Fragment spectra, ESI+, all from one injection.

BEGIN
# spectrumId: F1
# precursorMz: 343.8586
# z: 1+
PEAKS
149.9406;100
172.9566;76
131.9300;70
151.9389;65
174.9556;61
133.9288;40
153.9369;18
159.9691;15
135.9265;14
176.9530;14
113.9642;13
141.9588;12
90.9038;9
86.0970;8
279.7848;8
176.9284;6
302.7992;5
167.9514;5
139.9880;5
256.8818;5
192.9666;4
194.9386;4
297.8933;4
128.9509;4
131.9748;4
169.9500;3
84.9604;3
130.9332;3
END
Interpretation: Reads as inorganic or metal-containing ion. Elutes at 8.8 min.

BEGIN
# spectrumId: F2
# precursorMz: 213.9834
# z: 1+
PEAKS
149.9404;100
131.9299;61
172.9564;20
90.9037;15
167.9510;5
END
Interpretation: Reads as inorganic or metal-containing ion. Elutes at 8.8 min.

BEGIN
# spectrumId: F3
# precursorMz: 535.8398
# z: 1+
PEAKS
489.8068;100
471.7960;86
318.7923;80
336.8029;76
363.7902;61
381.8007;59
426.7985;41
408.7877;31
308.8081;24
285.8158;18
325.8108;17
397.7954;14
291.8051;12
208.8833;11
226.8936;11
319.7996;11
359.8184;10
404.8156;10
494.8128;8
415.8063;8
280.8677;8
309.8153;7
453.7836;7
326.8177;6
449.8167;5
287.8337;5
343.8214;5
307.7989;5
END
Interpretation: Reads as inorganic or metal-containing ion. Elutes at 8.8 min.

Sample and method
Instrument: Q Exactive
Preparation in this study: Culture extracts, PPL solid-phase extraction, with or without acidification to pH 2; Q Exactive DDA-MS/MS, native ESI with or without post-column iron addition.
Extract: PPL SPE, not acidified
Run type: medium control
Medium: iron-supplemented medium
Method: native ESI with post-column iron addition
Study: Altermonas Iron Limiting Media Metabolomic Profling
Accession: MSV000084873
